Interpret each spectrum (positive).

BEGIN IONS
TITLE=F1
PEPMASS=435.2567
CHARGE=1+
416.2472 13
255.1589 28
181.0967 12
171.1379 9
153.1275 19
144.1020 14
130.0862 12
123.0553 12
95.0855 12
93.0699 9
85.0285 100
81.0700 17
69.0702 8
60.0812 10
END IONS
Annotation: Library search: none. No formula scored well. Fragments with one fitting formula: 171.1379 C10H19O2+, 153.1275 C10H17O+, 144.1020 C7H14NO2+, 130.0862 C6H12NO2+, 123.0553 C6H7N2O+, 95.0855 C7H11+, 93.0699 C7H9+, 85.0285 C4H5O2+, 81.0700 C6H9+, 69.0702 C5H9+, 60.0812 C3H10N+. Often a marker: 85.0285 (the acylcarnitine marker); isomers are possible. tR 233 s.

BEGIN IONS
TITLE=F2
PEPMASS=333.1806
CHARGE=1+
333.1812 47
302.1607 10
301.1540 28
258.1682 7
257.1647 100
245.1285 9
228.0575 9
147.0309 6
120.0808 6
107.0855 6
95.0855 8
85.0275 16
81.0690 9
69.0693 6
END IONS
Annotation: Best ion formula, uncertain: C18H25N2O4+. Estimated probability 0.76. tR 238 s.
Fragment ions: 333.1812 = C18H25N2O4+ (precursor) | 301.1540 = C17H21N2O3+ loss of CH4O | 257.1647 = C16H21N2O+ loss of C2H4O3 | 245.1285 = C14H17N2O2+ loss of C4H8O2 | 120.0808 = C8H10N+ | 107.0855 = C8H11+ | 95.0855 = C7H11+ | 85.0275 = C4H5O2+ | 81.0690 = C6H9+ | 69.0693 = C5H9+

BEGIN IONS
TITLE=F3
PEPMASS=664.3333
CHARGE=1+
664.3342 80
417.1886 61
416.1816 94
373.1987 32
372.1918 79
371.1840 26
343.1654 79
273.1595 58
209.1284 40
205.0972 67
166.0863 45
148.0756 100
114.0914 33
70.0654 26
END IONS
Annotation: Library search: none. No formula scored well. Fragments with one fitting formula: 114.0914 C6H12NO+, 70.0654 C4H8N+. Often a marker: 70.0654 (proline immonium); isomers are possible. tR 245 s.

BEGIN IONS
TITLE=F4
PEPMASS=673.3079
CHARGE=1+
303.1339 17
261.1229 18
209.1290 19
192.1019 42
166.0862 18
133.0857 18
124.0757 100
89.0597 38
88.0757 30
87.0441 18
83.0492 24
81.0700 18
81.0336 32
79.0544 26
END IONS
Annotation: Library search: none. No formula scored well. Fragments with one fitting formula: 124.0757 C7H10NO+, 89.0597 C4H9O2+, 88.0757 C4H10NO+, 87.0441 C4H7O2+, 83.0492 C5H7O+, 81.0700 C6H9+, 81.0336 C5H5O+, 79.0544 C6H7+. Often a marker: 89.0597 (polyethylene glycol unit); isomers are possible. tR 227 s.

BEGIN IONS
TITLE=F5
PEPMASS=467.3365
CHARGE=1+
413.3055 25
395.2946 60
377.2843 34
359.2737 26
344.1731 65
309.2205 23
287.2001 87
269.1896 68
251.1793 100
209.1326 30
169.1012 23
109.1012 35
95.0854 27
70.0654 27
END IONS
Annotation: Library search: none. No formula scored well. Neutral losses: 3 H2O to 413.3055. Fragments with one fitting formula: 169.1012 C13H13+, 109.1012 C8H13+, 95.0854 C7H11+, 70.0654 C4H8N+. Often a marker: 70.0654 (proline immonium); isomers are possible. tR 241 s.

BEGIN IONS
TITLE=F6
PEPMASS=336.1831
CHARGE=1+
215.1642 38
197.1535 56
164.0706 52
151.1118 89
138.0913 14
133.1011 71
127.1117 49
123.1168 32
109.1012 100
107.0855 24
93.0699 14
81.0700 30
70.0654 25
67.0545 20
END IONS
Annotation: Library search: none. Formula candidates: C15H30NO5S+ (score 0.79, explains 97%). Top candidate: [M+H]+ of C15H29NO5S. If C15H30NO5S+: assigned ions: 215.1642 C12H23O3+, 197.1535 C12H21O2+, 164.0706 C9H10NO2+, 151.1118 C10H15O+, 138.0913 C8H12NO+, 133.1011 C10H13+, 127.1117 C8H15O+, 123.1168 C9H15+, 109.1012 C8H13+, 107.0855 C8H11+, 93.0699 C7H9+, 81.0700 C6H9+, 70.0654 C4H8N+, 67.0545 C5H7+. tR 234 s.

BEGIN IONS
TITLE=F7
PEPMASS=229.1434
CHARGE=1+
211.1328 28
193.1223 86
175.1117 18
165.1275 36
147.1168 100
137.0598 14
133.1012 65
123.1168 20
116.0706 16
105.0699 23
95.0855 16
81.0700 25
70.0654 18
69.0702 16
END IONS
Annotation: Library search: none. No formula scored well. Neutral losses: H2O to 211.1328, 2 H2O to 193.1223, 3 H2O to 175.1117, CH2O2 + H2O to 165.1275. Fragments with one fitting formula: 165.1275 C11H17O+, 123.1168 C9H15+, 95.0855 C7H11+, 81.0700 C6H9+, 70.0654 C4H8N+, 69.0702 C5H9+. Often a marker: 70.0654 (proline immonium); isomers are possible. tR 236 s.

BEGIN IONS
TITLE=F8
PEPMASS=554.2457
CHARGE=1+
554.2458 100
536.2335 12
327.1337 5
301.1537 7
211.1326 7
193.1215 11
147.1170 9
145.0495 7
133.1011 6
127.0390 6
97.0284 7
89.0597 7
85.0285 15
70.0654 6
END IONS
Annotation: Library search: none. No formula scored well. Fragments with one fitting formula: 147.1170 C11H15+, 133.1011 C10H13+, 127.0390 C6H7O3+, 97.0284 C5H5O2+, 89.0597 C4H9O2+, 85.0285 C4H5O2+, 70.0654 C4H8N+. Often a marker: 89.0597 (polyethylene glycol unit), 70.0654 (proline immonium); isomers are possible. tR 239 s.

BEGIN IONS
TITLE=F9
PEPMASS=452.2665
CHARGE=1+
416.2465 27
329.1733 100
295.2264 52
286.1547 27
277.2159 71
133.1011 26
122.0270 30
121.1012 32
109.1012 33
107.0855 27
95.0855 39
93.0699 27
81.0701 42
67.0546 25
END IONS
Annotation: Ion C21H42NO7S+, likely [M+H]+ of C21H41NO7S; structure open. Estimated probability 0.76. tR 236 s.
Fragment ions: 416.2465 = C21H38NO5S+ loss of 2 H2O | 295.2264 = C18H31O3+ loss of C3H11NO4S | 277.2159 = C18H29O2+ loss of C3H13NO5S | 133.1011 = C10H13+ | 122.0270 = C3H8NO2S+ | 109.1012 = C8H13+ | 107.0855 = C8H11+ | 95.0855 = C7H11+ | 93.0699 = C7H9+ | 81.0701 = C6H9+ | 67.0546 = C5H7+

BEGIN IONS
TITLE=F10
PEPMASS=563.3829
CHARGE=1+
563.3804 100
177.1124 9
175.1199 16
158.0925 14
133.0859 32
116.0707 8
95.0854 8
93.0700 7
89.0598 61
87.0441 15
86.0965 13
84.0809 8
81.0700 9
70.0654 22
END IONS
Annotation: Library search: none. Formula candidates: C28H56N2O7P+ (score 0.11, explains 94%). Fragments with one fitting formula: 133.0859 C6H13O3+, 116.0707 C5H10NO2+, 95.0854 C7H11+, 93.0700 C7H9+, 89.0598 C4H9O2+, 87.0441 C4H7O2+, 86.0965 C5H12N+, 84.0809 C5H10N+, 81.0700 C6H9+, 70.0654 C4H8N+. Often a marker: 133.0859 (polyethylene glycol unit), 89.0598 (polyethylene glycol unit), 86.0965 (leucine or isoleucine immonium); isomers are possible. tR 227 s.

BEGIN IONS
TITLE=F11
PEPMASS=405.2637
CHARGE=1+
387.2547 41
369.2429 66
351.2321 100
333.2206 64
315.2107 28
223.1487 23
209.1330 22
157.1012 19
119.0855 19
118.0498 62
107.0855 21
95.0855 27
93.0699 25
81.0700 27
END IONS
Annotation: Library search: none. No formula scored well. Neutral losses: H2O to 387.2547, 2 H2O to 369.2429, 3 H2O to 351.2321. Fragments with one fitting formula: 157.1012 C12H13+, 119.0855 C9H11+, 118.0498 C4H8NO3+, 107.0855 C8H11+, 95.0855 C7H11+, 93.0699 C7H9+, 81.0700 C6H9+. tR 229 s.

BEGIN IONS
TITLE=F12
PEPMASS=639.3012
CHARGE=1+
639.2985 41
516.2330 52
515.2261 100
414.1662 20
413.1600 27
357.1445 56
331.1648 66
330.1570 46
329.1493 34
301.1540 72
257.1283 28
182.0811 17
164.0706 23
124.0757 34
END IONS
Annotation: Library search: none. No formula scored well. Fragments with one fitting formula: 124.0757 C7H10NO+. tR 232 s.

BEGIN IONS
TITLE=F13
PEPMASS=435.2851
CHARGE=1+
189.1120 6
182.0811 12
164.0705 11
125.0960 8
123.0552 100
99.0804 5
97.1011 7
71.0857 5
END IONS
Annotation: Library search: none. Formula candidates: C24H39N2O5+ (score 0.78, explains 97%). If C24H39N2O5+: assigned ions: 189.1120 C9H17O4+, 182.0811 C9H12NO3+, 164.0705 C9H10NO2+, 125.0960 C8H13O+, 123.0552 C6H7N2O+, 99.0804 C6H11O+, 97.1011 C7H13+, 71.0857 C5H11+. tR 246 s.

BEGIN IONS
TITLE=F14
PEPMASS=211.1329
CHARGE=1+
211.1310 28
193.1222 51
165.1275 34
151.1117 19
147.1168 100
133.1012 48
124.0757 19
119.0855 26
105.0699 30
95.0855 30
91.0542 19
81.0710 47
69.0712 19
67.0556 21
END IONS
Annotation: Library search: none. No formula scored well. Neutral losses: H2O to 193.1222, CH2O2 to 165.1275, C2H4O2 to 151.1117, CH2O2 + H2O to 147.1168. Fragments with one fitting formula: 165.1275 C11H17O+, 151.1117 C10H15O+, 147.1168 C11H15+, 133.1012 C10H13+, 119.0855 C9H11+, 105.0699 C8H9+, 95.0855 C7H11+, 91.0542 C7H7+. Often a marker: 91.0542 (benzyl or tropylium); isomers are possible. tR 237 s.

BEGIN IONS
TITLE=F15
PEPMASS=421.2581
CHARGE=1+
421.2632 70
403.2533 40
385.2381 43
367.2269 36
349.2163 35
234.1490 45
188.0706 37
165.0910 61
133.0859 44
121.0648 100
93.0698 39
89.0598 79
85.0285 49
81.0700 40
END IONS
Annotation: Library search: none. No formula scored well. Neutral losses: 2 H2O to 385.2381, 3 H2O to 367.2269. Fragments with one fitting formula: 133.0859 C6H13O3+, 121.0648 C8H9O+, 93.0698 C7H9+, 89.0598 C4H9O2+, 85.0285 C4H5O2+, 81.0700 C6H9+. Often a marker: 133.0859 (polyethylene glycol unit), 89.0598 (polyethylene glycol unit); isomers are possible. tR 240 s.

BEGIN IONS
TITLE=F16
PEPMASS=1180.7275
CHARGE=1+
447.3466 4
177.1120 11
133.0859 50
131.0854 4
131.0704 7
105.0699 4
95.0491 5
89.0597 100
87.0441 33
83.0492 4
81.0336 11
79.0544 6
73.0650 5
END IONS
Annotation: Tentatively OCCOCCOCCOCCOCCOCCOCCOCCOCCOCCOCCOCCOCCOCCOCCOCCOCCOCCOCCOCCOCCOCCOCCOCCOCCOCCO (C52H106O27, [M+NH4]+). Estimated probability 0.53. tR 226 s.
Candidates for C52H106O27 [M+NH4]+, with the chance of each: OCCOCCOCCOCCOCCOCCOCCOCCOCCOCCOCCOCCOCCOCCOCCOCCOCCOCCOCCOCCOCCOCCOCCOCCOCCOCCO 0.53 | none of these 0.47
Fragment ions: 447.3466 = C28H47O4+ | 177.1120 = C8H17O4+ | 133.0859 = C6H13O3+ | 131.0854 = C10H11+ | 131.0704 = C6H11O3+ | 105.0699 = C8H9+ | 95.0491 = C6H7O+ | 89.0597 = C4H9O2+ | 87.0441 = C4H7O2+ | 83.0492 = C5H7O+ | 81.0336 = C5H5O+ | 79.0544 = C6H7+ | 73.0650 = C4H9O+

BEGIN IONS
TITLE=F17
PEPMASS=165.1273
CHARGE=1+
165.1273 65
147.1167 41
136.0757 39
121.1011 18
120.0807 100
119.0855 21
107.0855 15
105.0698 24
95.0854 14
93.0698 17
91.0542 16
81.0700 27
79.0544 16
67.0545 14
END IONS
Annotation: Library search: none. No formula scored well. Neutral losses: H2O to 147.1167, C2H6O to 119.0855. Fragments with one fitting formula: 147.1167 C11H15+, 120.0807 C8H10N+, 119.0855 C9H11+, 107.0855 C8H11+, 105.0698 C8H9+, 95.0854 C7H11+, 93.0698 C7H9+, 91.0542 C7H7+, 81.0700 C6H9+, 79.0544 C6H7+, 67.0545 C5H7+. Often a marker: 120.0807 (phenylalanine immonium), 91.0542 (benzyl or tropylium); isomers are possible. tR 244 s.

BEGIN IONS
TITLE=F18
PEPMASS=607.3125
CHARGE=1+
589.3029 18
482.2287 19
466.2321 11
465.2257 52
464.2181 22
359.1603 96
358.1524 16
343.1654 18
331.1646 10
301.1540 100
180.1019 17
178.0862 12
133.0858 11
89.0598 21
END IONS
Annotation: Ion C33H43N4O7+, likely [M+H]+ of C33H42N4O7; structure open. Likely class: Tetrapyrroles and derivatives. Estimated probability 0.75. tR 229 s.
Candidates for C33H42N4O7 [M+H]+, with the chance of each: CCC1=C(C)C(Cc2[nH]c(CC3=C(CCC(=O)O)C(=CO)C(C=C4NC(=O)C(C)C4CC)N3)c(CCC(=O)O)c2C)=NC1=O 0.15 | C=CC1=C(C)C(Cc2[nH]c(Cc3[nH]c(C=C4NC(=O)C(C)C4CC)c(C)c3CC(O)C(=O)O)c(CCC(=O)O)c2C)NC1=O 0.06 | CCC1=C(C)C(Cc2[nH]c(CC34NC(C=C5NC(=O)C(C)C5CC)=C(C)C3(CCC(=O)O)O4)c(CCC(=O)O)c2C)=NC1=O 0.05 | none of these 0.74
Fragment ions: 589.3029 = C33H41N4O6+ loss of H2O | 482.2287 = C26H32N3O6+ loss of C7H11NO | 466.2321 = C26H32N3O5+ loss of C7H11NO2 | 464.2181 = C26H30N3O5+ loss of C7H13NO2 | 359.1603 = C19H23N2O5+ | 358.1524 = C19H22N2O5+• | 343.1654 = C19H23N2O4+ | 331.1646 = C18H23N2O4+ | 301.1540 = C17H21N2O3+ | 180.1019 = C10H14NO2+ | 178.0862 = C10H12NO2+

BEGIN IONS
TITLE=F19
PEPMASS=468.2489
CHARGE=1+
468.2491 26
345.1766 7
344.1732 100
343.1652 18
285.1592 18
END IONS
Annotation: Best ion formula, uncertain: C26H34N3O5+. A better scan would help confirm this. Estimated probability 0.75. tR 230 s.
Fragment ions: 468.2491 = C26H34N3O5+ (precursor) | 344.1732 = C19H24N2O4+• | 343.1652 = C19H23N2O4+ loss of C7H11NO | 285.1592 = C17H21N2O2+ loss of C9H13NO3

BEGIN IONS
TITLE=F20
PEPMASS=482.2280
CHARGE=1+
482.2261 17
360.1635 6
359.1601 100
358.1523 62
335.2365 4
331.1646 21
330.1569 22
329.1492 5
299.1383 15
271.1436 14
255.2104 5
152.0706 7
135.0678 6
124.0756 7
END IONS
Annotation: Ion C26H32N3O6+, likely [M+H]+ of C26H31N3O6; structure open. Likely class: Tetrapyrroles and derivatives. Estimated probability 0.77. tR 246 s.
Fragment ions: 482.2261 = C26H32N3O6+ (precursor) | 359.1601 = C19H23N2O5+ loss of C7H9NO | 358.1523 = C19H22N2O5+• | 335.2365 = C24H31O+ loss of C2HN3O5 | 331.1646 = C18H23N2O4+ loss of C8H9NO2 | 330.1569 = C18H22N2O4+• | 329.1492 = C18H21N2O4+ loss of C8H11NO2 | 299.1383 = C17H19N2O3+ loss of C9H13NO3 | 271.1436 = C16H19N2O2+ | 255.2104 = C19H27+ | 152.0706 = C8H10NO2+ | 124.0756 = C7H10NO+

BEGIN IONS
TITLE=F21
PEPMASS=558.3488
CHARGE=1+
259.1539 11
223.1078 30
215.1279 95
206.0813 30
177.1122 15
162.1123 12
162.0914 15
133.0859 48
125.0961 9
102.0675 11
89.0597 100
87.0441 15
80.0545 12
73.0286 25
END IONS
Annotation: Composition C25H52NO12+; not identified further. A better scan would help confirm this. Estimated probability 0.95. tR 243 s.
Fragment ions: 259.1539 = C13H23O5+ | 215.1279 = C11H19O4+ | 206.0813 = C11H12NO3+ | 177.1122 = C8H17O4+ | 162.1123 = C7H16NO3+ | 162.0914 = C10H12NO+ | 133.0859 = C6H13O3+ | 125.0961 = C8H13O+ | 89.0597 = C4H9O2+ | 87.0441 = C4H7O2+ | 73.0286 = C3H5O2+

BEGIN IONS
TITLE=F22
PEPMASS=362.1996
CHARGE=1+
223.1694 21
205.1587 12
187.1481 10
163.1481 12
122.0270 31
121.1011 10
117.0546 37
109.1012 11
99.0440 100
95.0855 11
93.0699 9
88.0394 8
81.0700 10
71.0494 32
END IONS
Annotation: Ion C17H32NO5S+, likely [M+H]+ of C17H31NO5S; structure open. Estimated probability 0.78. tR 228 s.
Fragment ions: 223.1694 = C14H23O2+ loss of C3H9NO3S | 205.1587 = C14H21O+ loss of C3H11NO4S | 187.1481 = C14H19+ loss of C3H13NO5S | 163.1481 = C12H19+ loss of C5H13NO5S | 122.0270 = C3H8NO2S+ | 117.0546 = C5H9O3+ | 109.1012 = C8H13+ | 99.0440 = C5H7O2+ | 95.0855 = C7H11+ | 93.0699 = C7H9+ | 88.0394 = C3H6NO2+ | 81.0700 = C6H9+ | 71.0494 = C4H7O+

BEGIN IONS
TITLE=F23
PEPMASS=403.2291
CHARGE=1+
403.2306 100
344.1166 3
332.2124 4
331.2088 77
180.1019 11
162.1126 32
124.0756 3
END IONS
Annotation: Ion C18H36NaO8+, likely [M+Na]+ of C18H36O8; structure open. A better scan would help confirm this. Estimated probability 0.89. tR 232 s.
Candidates for C18H36O8 [M+Na]+, with the chance of each: CCC(C)COCCOCCOCCOCCOCCOCCC(=O)O 0.32 | CCCCCOCCOCCOCCOCCOCCOCCC(=O)O 0.17 | CC(O)COC(C)COC(C)COC(C)COC(C)COCCC(=O)O 0.04 | none of these 0.47
Fragment ions: 403.2306 = C18H36NaO8+ (precursor) | 331.2088 = C15H32NaO6+ loss of C3H4O2

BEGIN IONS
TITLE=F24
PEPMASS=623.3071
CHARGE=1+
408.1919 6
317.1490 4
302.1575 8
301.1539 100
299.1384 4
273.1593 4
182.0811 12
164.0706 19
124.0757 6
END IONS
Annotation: Ion C33H43N4O8+, likely [M+H]+ of C33H42N4O8; structure open. Estimated probability 0.90. tR 231 s.
Fragment ions: 408.1919 = C23H26N3O4+ | 317.1490 = C17H21N2O4+ | 301.1539 = C17H21N2O3+ | 299.1384 = C17H19N2O3+ | 273.1593 = C16H21N2O2+ | 182.0811 = C9H12NO3+ | 164.0706 = C9H10NO2+ | 124.0757 = C7H10NO+

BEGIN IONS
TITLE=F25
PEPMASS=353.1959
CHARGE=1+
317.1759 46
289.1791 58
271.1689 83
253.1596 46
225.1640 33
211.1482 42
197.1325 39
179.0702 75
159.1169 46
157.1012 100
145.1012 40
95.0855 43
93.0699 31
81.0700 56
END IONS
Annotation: Best ion formula, uncertain: C19H29O6+. Estimated probability 0.70. tR 236 s.
Fragment ions: 317.1759 = C19H25O4+ loss of 2 H2O | 289.1791 = C18H25O3+ loss of CH2O2 + H2O | 271.1689 = C18H23O2+ loss of CH6O4 | 253.1596 = C18H21O+ loss of CH8O5 | 225.1640 = C17H21+ loss of C2H8O6 | 211.1482 = C16H19+ loss of C3H10O6 | 179.0702 = C10H11O3+ loss of C9H18O3 | 159.1169 = C12H15+ loss of C7H14O6 | 157.1012 = C12H13+ loss of C7H16O6 | 145.1012 = C11H13+ | 95.0855 = C7H11+ | 93.0699 = C7H9+ | 81.0700 = C6H9+

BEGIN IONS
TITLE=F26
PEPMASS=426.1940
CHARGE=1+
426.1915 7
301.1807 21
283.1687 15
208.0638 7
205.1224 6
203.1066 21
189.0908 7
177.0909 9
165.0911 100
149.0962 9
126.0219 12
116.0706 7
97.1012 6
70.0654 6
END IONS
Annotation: Ion C21H32NO6S+, likely [M+H]+ of C21H31NO6S; structure open. Estimated probability 0.82. tR 226 s.
Fragment ions: 426.1915 = C21H32NO6S+ (precursor) | 301.1807 = C19H25O3+ loss of C2H7NO3S | 283.1687 = C19H23O2+ loss of C2H9NO4S | 208.0638 = C7H14NO4S+ | 205.1224 = C13H17O2+ | 203.1066 = C13H15O2+ | 189.0908 = C12H13O2+ | 177.0909 = C11H13O2+ | 165.0911 = C10H13O2+ | 149.0962 = C10H13O+ | 126.0219 = C2H8NO3S+ | 116.0706 = C5H10NO2+ | 97.1012 = C7H13+ | 70.0654 = C4H8N+

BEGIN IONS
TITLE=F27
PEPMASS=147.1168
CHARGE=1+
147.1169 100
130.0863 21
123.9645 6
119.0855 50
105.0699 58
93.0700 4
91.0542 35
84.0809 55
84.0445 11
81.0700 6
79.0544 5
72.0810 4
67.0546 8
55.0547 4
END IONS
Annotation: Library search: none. No formula scored well. Neutral losses: C2H4 to 119.0855, C3H6 to 105.0699, C4H8 to 91.0542. Fragments with one fitting formula: 119.0855 C9H11+, 105.0699 C8H9+, 93.0700 C7H9+, 91.0542 C7H7+, 81.0700 C6H9+, 79.0544 C6H7+, 67.0546 C5H7+, 55.0547 C4H7+. Often a marker: 91.0542 (benzyl or tropylium); isomers are possible. tR 243 s.

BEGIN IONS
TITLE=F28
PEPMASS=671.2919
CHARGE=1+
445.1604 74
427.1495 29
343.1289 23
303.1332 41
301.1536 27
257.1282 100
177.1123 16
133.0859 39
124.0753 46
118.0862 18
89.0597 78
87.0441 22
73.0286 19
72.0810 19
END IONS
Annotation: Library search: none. No formula scored well. Fragments with one fitting formula: 133.0859 C6H13O3+, 118.0862 C5H12NO2+, 89.0597 C4H9O2+, 87.0441 C4H7O2+, 73.0286 C3H5O2+, 72.0810 C4H10N+. Often a marker: 133.0859 (polyethylene glycol unit), 89.0597 (polyethylene glycol unit); isomers are possible. tR 246 s.

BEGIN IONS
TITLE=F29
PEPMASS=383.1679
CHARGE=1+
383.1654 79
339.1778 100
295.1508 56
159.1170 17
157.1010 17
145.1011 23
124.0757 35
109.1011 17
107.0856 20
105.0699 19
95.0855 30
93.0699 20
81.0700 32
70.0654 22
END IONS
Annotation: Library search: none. No formula scored well. Neutral losses: CO2 to 339.1778. Fragments with one fitting formula: 159.1170 C12H15+, 157.1010 C12H13+, 145.1011 C11H13+, 124.0757 C7H10NO+, 109.1011 C8H13+, 107.0856 C8H11+, 105.0699 C8H9+, 95.0855 C7H11+, 93.0699 C7H9+, 81.0700 C6H9+, 70.0654 C4H8N+. Often a marker: 70.0654 (proline immonium); isomers are possible. tR 236 s.

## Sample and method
Source: Homo sapiens
Mass spectrometer: Q Exactive
Study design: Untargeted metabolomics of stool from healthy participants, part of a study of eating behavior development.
Method: C18 RP-UHPLC, Q Exactive, positive mode
Clinical group: healthy
Extract: ethanol-water (9:1)
Material: stool
Study: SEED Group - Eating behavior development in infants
Tags: Metabolomics
MassIVE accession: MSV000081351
